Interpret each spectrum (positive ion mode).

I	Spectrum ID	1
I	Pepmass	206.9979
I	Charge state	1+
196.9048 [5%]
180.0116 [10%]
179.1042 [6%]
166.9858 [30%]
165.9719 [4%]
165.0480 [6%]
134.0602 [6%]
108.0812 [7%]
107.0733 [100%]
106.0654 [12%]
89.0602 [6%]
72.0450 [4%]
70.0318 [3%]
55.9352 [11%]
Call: Formula: undetermined. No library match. Retention time: 1.0 min.

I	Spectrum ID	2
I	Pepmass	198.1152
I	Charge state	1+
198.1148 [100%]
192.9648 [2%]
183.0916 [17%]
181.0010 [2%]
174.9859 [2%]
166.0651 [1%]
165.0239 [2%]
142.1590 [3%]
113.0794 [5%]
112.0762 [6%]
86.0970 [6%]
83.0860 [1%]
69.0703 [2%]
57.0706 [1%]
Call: Formula: undetermined. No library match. Retention time: 1.0 min.

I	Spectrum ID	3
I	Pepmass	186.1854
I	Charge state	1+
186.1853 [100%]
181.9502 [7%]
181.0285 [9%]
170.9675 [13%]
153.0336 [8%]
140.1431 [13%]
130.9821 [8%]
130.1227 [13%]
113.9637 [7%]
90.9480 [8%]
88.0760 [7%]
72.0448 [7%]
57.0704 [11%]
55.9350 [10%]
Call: C11H24NO+; most likely C11H23NO as [M+H]+. No structure assigned. Retention time: 1.1 min.

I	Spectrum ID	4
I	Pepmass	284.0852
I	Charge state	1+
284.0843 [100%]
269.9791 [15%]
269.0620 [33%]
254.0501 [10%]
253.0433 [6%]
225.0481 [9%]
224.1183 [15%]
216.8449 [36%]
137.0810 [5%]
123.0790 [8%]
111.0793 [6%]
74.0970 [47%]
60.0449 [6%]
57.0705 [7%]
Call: Precursor loses CH5N to 253.0433. Small ions: 137.0810 C5H13O4+, 74.0970 C4H12N+, 60.0449 C2H6NO+, 57.0705 C4H9+. Formula: undetermined. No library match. Retention time: 1.2 min.

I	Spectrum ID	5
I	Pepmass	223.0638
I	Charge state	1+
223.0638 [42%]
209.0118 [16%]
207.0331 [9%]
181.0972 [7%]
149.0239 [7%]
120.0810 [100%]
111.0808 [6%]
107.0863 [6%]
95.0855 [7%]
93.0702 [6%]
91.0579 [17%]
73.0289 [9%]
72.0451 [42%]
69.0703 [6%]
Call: Small ions: 120.0810 C8H10N+, 111.0808 C7H11O+, 95.0855 C7H11+, 93.0702 C7H9+, 73.0289 C3H5O2+, 69.0703 C5H9+. Possible markers: 120.0810 (phenylalanine immonium). Formula: undetermined. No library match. Retention time: 1.2 min.

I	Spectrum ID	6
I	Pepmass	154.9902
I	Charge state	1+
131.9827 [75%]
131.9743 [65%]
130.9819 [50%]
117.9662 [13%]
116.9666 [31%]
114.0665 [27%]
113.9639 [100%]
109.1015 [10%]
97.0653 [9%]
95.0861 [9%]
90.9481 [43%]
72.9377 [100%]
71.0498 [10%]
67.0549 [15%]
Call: Likely iron adduct ion: FeC4H7N2O+. A better scan would help confirm this. Retention time: 1.3 min.

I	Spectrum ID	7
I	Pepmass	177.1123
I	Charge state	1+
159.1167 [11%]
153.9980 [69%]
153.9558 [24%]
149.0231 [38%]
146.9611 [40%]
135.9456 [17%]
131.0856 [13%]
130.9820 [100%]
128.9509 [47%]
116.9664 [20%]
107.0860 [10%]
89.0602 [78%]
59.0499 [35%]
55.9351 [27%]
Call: Best ion formula, uncertain: C8H17O4+. Some main peaks are unassigned, so the spectrum may be mixed. Retention time: 1.4 min.

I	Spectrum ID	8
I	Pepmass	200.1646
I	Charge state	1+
200.1646 [56%] C11H22NO2+ (precursor)
98.0968 [100%] C6H12N+ (C5H10O2 lost)
Call: C11H22NO2+; most likely C11H21NO2 as [M+H]+. No structure assigned. Retention time: 1.4 min.

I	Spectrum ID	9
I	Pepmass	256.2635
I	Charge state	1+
256.2634 [100%] C16H34NO+ (precursor)
224.1191 [5%]
205.0013 [9%]
200.9198 [5%]
169.1086 [4%]
152.1387 [4%]
116.1448 [4%]
112.0759 [4%]
88.0763 [15%] C4H10NO+ (C12H24 lost)
83.0863 [4%] C6H11+ (C10H23NO lost)
74.0607 [4%] C3H8NO+ (C13H26 lost)
71.0863 [5%] C5H11+ (C11H23NO lost)
60.0452 [14%] C2H6NO+ (C14H28 lost)
57.0707 [12%] C4H9+ (C12H25NO lost)
Call: Composition C16H34NO+; not identified further. A better scan would help confirm this. Retention time: 1.4 min.
Structure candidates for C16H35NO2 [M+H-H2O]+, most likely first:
  Lauryldiethanolamine, CCCCCCCCCCCCN(CCO)CCO 30%
  none of these 70%

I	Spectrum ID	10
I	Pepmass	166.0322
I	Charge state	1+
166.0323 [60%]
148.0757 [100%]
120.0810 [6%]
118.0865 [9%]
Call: Formula: undetermined. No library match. Retention time: 1.4 min.

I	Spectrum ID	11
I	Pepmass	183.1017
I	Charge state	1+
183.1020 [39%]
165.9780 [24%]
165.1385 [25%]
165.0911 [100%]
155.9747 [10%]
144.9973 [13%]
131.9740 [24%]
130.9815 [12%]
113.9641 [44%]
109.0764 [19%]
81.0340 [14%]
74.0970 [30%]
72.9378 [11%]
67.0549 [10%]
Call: C10H15O3+; most likely C10H14O3 as [M+H]+. No structure assigned. Retention time: 1.5 min.

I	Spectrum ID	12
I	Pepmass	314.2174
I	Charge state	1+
299.1398 [10%]
269.1596 [32%] C11H25O7+ (C2H7N lost)
163.0957 [15%]
151.0967 [11%] C6H15O4+ (C7H17NO3 lost)
145.0862 [31%] C7H13O3+ (C6H19NO4 lost)
133.0859 [19%] C6H13O3+ (C7H19NO4 lost)
126.0664 [100%]
111.0446 [23%] C6H7O2+
107.0705 [14%] C4H11O3+
101.0602 [97%] C5H9O2+
89.0603 [79%] C4H9O2+
74.0969 [14%]
59.0498 [9%] C3H7O+
57.0342 [37%] C3H5O+
Call: Best ion formula, uncertain: C13H32NO7+. This spectrum alone may not be enough to confirm it. Retention time: 1.5 min.

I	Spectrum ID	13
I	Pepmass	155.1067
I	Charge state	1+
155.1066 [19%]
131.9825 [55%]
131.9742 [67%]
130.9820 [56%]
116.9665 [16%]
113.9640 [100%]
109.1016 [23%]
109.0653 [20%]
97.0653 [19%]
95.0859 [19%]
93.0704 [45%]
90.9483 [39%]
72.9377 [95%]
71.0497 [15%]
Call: C9H15O2+; most likely C9H14O2 as [M+H]+. No structure assigned. Some main peaks are unassigned, so the spectrum may be mixed. Retention time: 1.5 min.

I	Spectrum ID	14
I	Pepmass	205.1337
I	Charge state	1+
205.1337 [100%] C12H17N2O+ (precursor)
194.9426 [1%]
187.0882 [1%]
181.9902 [4%]
158.9766 [1%]
149.0235 [8%]
120.0811 [2%] C8H10N+ (C4H7NO lost)
120.0446 [16%] C7H6NO+ (C5H11N lost)
112.0760 [2%] C6H10NO+ (C6H7N lost)
94.0654 [3%] C6H8N+ (C6H9NO lost)
93.0583 [1%]
86.0970 [11%] C5H12N+ (C7H5NO lost)
84.0813 [5%] C5H10N+ (C7H7NO lost)
57.0705 [2%] C4H9+ (C8H8N2O lost)
Call: C12H17N2O+; most likely C12H16N2O as [M+H]+. No structure assigned. Retention time: 1.6 min.

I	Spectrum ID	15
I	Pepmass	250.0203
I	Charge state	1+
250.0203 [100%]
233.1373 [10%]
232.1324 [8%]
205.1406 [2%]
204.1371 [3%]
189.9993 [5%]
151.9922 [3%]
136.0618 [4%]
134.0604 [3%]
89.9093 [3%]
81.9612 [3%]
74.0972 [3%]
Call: Precursor loses C2H4O2 to 189.9993. Formula: undetermined. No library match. Retention time: 1.6 min.

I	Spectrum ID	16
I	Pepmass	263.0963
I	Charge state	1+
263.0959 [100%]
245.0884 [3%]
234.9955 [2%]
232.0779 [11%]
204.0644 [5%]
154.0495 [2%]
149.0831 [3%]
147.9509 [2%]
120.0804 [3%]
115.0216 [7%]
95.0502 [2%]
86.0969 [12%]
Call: Best ion formula, uncertain: C12H15N4OS+. Retention time: 1.6 min.

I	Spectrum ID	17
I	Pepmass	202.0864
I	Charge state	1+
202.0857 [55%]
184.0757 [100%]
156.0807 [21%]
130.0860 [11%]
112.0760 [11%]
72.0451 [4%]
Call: Precursor loses H2O to 184.0757, CH2O2 to 156.0807. Ranked ion formulas (unconfirmed): C12H12NO2+, score 0.80. Top candidate: [M+H]+ of C12H11NO2. Under C12H12NO2+: assigned ions: 184.0757 C12H10NO+, 156.0807 C11H10N+, 72.0451 C3H6NO+. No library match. Retention time: 1.7 min.

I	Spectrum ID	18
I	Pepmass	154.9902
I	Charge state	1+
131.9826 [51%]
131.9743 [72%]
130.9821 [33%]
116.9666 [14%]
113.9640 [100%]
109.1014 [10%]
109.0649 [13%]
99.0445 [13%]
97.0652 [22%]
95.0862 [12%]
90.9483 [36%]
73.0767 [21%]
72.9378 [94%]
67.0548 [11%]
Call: Formula: undetermined. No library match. Retention time: 1.8 min.

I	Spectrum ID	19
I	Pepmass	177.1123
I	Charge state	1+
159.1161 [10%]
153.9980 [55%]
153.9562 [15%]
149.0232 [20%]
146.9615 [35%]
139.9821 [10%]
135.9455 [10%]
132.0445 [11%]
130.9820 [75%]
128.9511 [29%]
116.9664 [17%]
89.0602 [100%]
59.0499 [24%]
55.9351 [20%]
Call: Best ion formula, uncertain: C8H17O4+. Some main peaks are unassigned, so the spectrum may be mixed. Retention time: 1.8 min.

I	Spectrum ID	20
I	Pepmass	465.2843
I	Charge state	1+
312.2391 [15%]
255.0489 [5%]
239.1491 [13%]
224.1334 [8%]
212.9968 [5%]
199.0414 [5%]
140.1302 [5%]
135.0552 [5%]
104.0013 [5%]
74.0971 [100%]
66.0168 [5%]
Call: Small ions: 135.0552 C7H7N2O+, 74.0971 C4H12N+. Formula: undetermined. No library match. Retention time: 1.8 min.

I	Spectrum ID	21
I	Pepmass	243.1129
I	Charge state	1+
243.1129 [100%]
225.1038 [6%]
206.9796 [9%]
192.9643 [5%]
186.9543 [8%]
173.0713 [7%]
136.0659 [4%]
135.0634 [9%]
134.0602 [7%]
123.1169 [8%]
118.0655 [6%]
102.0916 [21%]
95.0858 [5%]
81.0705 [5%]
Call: C14H15N2O2+; most likely C14H14N2O2 as [M+H]+. No structure assigned. Retention time: 1.8 min.

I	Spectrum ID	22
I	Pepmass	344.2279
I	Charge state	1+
303.3470 [7%]
301.7854 [7%]
222.8061 [10%]
212.2441 [6%]
175.0970 [18%] C8H15O4+ (C6H19NO4 lost)
133.9914 [6%]
101.0603 [15%] C5H9O2+
89.0601 [20%] C4H9O2+
87.0446 [100%] C4H7O2+
74.0970 [33%]
63.0748 [6%]
57.0342 [6%] C3H5O+
Call: Best ion formula, uncertain: C14H34NO8+. Retention time: 1.9 min.

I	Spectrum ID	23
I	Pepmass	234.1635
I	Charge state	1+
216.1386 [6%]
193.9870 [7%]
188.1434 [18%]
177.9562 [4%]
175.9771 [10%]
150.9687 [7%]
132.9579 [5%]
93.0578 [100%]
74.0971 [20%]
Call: Small ions: 74.0971 C4H12N+. Ranked ion formulas (unconfirmed): C10H24N3OS+, score 0.13. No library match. Retention time: 1.9 min.

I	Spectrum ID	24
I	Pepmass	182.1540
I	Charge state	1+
182.1540 [100%] C11H20NO+ (precursor)
164.1434 [24%] C11H18N+ (H2O lost)
158.9769 [24%]
153.9781 [10%]
136.0218 [13%]
130.9820 [23%]
125.0963 [76%] C8H13O+ (C3H7N lost)
124.1123 [55%] C8H14N+ (C3H6O lost)
123.1172 [8%] C9H15+ (C2H5NO lost)
123.0807 [18%] C8H11O+ (C3H9N lost)
116.9662 [10%]
107.0858 [16%] C8H11+ (C3H9NO lost)
98.0969 [12%] C6H12N+ (C5H8O lost)
85.0653 [9%] C5H9O+ (C6H11N lost)
Call: C11H20NO+; most likely C11H19NO as [M+H]+. No structure assigned. Retention time: 1.9 min.

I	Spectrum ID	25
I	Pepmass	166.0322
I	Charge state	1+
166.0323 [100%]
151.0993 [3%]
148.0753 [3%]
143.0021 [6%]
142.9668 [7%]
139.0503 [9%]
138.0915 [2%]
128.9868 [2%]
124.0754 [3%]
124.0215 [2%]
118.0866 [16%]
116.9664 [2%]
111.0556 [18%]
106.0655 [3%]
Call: Precursor loses C2H2O to 124.0215. Small ions: 106.0655 C7H8N+. Formula: undetermined. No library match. Retention time: 1.9 min.

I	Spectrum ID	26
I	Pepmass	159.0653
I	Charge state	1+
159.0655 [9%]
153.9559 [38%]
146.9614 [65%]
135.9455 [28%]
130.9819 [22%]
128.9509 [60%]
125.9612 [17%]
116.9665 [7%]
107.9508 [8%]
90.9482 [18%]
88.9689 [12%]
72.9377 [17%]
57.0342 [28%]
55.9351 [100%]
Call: Best ion formula, uncertain: C7H11O4+. Some main peaks are unassigned, so the spectrum may be mixed. Retention time: 1.9 min.

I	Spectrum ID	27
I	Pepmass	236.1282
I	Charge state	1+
236.1280 [59%] C13H18NO3+ (precursor)
218.1538 [5%]
193.1101 [12%] C11H15NO2+•
192.1008 [5%]
178.0863 [19%] C10H12NO2+ (C3H6O lost)
151.0392 [5%] C8H7O3+ (C5H11N lost)
150.0912 [6%] C9H12NO+ (C4H6O2 lost)
148.0757 [10%] C9H10NO+ (C4H8O2 lost)
133.0523 [11%] C8H7NO+•
121.0889 [19%] C8H11N+•
120.0810 [100%] C8H10N+ (C5H8O3 lost)
106.0655 [65%] C7H8N+ (C6H10O3 lost)
93.0577 [4%]
Call: C13H18NO3+; most likely C13H17NO3 as [M+H]+. No structure assigned. Retention time: 1.9 min.

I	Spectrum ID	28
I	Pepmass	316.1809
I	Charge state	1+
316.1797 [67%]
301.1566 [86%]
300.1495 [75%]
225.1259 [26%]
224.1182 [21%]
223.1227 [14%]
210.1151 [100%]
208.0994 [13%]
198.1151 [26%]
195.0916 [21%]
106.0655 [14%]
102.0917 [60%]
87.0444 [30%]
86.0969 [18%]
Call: Small ions: 106.0655 C7H8N+, 102.0917 C5H12NO+, 87.0444 C4H7O2+, 86.0969 C5H12N+. Possible markers: 86.0969 (leucine or isoleucine immonium). Formula: undetermined. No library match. Retention time: 2.1 min.

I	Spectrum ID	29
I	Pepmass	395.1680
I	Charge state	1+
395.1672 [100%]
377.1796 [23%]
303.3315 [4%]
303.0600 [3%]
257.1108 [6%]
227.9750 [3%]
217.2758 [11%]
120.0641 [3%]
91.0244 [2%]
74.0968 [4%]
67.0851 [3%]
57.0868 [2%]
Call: Composition C15H32KO9+; not identified further. This ion alone may not settle the call. Retention time: 2.2 min.

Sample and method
Instrument: Q Exactive HF
Preparation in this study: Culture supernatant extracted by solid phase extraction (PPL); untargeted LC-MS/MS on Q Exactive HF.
This injection: extract: solid phase extraction (PPL); material: culture supernatant
Study: Iron Oxidizing Bacteria Exo-Metabolomics
MassIVE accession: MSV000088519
